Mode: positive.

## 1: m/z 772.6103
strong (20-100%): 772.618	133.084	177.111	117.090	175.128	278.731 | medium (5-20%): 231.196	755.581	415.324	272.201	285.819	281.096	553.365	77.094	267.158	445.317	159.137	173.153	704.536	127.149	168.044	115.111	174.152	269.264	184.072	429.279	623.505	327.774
Neutral losses: NH3 to 755.581. Low-mass fragments fit 127.149 C9H19+. tR 8.8 min.

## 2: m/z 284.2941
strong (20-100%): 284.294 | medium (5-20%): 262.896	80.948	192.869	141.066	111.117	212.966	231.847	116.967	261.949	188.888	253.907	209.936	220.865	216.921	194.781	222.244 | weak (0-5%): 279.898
Ion formula probably C18H38NO+. This scan alone may not settle the call. tR 8.8 min.

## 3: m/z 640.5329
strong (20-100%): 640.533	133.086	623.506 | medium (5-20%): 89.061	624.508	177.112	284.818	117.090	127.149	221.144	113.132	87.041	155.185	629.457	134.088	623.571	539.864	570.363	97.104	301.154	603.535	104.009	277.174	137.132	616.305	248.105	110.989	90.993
Neutral losses: NH3 to 623.506. Assigned ions: 624.508 C33H70NO9+, 623.506 C34H71O9+. Ion formula probably C34H74NO9+. tR 8.8 min.

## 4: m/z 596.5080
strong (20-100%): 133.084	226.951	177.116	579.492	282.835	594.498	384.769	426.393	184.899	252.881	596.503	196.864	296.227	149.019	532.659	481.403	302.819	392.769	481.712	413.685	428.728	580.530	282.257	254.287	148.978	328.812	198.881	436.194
Ion formula C32H70NO8+; adduct and structure open. This scan alone may not settle the call. Some main peaks are unassigned, so the spectrum may be mixed. tR 8.9 min.

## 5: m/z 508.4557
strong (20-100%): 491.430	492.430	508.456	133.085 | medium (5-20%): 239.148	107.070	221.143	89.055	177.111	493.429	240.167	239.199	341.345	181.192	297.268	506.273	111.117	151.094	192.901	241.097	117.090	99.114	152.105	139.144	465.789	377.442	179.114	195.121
Neutral losses: NH3 to 491.430. [M+NH4]+ of C28H58O6; a weak lead is 2-[2-[2-[2-(2-octadecoxyethoxy)ethoxy]ethoxy]ethoxy]ethanol, CCCCCCCCCCCCCCCCCCOCCOCCOCCOCCOCCO or something close to it. This scan alone may not settle the call. tR 8.9 min.
Candidates for C28H58O6 [M+NH4]+, with the chance of each: 2-[2-[2-[2-(2-octadecoxyethoxy)ethoxy]ethoxy]ethoxy]ethanol, CCCCCCCCCCCCCCCCCCOCCOCCOCCOCCOCCO 0.40; other 0.60

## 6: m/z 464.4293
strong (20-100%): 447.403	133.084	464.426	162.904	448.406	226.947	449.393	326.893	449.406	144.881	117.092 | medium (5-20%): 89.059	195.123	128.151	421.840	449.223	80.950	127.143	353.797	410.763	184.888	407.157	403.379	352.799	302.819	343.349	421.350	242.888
Neutral losses: NH3 to 447.403. Peaks explained: 447.403 C26H55O5+, 117.092 C6H13O2+. Ion formula probably C26H58NO5+. Some main peaks are unassigned, so the spectrum may be mixed. tR 8.9 min.

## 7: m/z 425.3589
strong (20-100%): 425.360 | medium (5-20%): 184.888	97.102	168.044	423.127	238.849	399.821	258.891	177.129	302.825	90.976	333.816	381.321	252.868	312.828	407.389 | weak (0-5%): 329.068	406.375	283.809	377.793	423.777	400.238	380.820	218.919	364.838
Ion formula C24H50NaO4+; adduct and structure open. Another ion of the same compound would help confirm this. tR 9.0 min.

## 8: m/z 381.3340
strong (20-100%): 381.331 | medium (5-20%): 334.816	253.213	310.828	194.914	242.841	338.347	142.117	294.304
Ion formula C22H46NaO3+; adduct and structure open. Another ion of the same compound would help confirm this. tR 9.0 min.

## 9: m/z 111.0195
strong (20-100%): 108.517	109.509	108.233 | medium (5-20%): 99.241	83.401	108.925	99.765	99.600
Ion formula probably C2H8O3P+. This scan alone may not settle the call. Some main peaks are unassigned, so the spectrum may be mixed. tR 9.0 min.

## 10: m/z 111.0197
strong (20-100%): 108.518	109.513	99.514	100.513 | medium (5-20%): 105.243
Ion formula probably C2H8O3P+. This scan alone may not settle the call. Some main peaks are unassigned, so the spectrum may be mixed. tR 9.0 min.

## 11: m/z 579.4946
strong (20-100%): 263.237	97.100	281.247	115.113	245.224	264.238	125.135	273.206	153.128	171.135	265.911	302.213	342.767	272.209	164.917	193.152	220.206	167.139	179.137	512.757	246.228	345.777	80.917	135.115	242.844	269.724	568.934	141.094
Ion formula C36H67O5+; adduct and structure open. This scan alone may not settle the call. Some main peaks are unassigned, so the spectrum may be mixed. tR 9.3 min.

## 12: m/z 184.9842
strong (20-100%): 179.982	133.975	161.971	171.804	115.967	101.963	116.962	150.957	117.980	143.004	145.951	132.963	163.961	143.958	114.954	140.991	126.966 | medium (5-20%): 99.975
Reads as inorganic or metal-containing ion. This scan alone may not settle the call. tR 9.3 min.

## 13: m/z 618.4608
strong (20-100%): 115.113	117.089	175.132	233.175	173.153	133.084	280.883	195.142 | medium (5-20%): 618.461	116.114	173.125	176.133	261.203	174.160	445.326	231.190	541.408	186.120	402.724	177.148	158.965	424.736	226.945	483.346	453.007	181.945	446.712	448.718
Low-mass fragments fit 174.160 C8H20N3O+, 115.113 C7H15O+. tR 9.4 min.

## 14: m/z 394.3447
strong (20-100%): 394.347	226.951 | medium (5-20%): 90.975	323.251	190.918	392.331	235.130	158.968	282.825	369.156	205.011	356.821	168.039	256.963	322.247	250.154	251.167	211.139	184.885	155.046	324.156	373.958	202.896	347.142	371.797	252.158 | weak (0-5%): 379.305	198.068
Ion formula C28H44N+; adduct and structure open. This scan alone may not settle the call. tR 9.4 min.

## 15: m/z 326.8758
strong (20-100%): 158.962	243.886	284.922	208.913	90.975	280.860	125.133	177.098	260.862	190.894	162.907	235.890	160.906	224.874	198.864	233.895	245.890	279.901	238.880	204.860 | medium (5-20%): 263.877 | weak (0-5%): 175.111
Reads as inorganic or metal-containing ion. This scan alone may not settle the call. tR 9.5 min.

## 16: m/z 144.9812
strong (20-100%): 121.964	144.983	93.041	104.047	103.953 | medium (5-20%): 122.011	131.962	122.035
Reads as iron adduct ion (FeC3H7NO2+). This scan alone may not settle the call. tR 9.5 min.

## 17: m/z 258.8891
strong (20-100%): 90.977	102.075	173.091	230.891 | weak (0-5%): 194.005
Ion formula probably C7H3Cl4O2+. This scan alone may not settle the call. Some main peaks are unassigned, so the spectrum may be mixed. tR 9.8 min.

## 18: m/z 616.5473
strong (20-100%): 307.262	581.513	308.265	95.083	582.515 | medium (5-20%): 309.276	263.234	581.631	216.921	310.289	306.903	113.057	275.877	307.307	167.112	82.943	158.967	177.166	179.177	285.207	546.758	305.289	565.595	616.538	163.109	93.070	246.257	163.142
Neutral losses: H2O + NH3 to 581.513. Low-mass fragments fit 93.070 C7H9+. tR 9.9 min.

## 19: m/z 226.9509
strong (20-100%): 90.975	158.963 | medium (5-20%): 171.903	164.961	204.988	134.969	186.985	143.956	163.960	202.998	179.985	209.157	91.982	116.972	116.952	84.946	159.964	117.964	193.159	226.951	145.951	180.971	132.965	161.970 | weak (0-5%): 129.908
Reads as salt cluster ion (C3HO4F3Na3+). This scan alone may not settle the call. tR 9.9 min.

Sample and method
Species: Homo sapiens
Instrument: maXis
Time: week 8.5
Method: C18 positive ESI, maXis Q-TOF
Clinical group: healthy
Material: skin swab, Armpit
Treatment: personal products resumed
Title: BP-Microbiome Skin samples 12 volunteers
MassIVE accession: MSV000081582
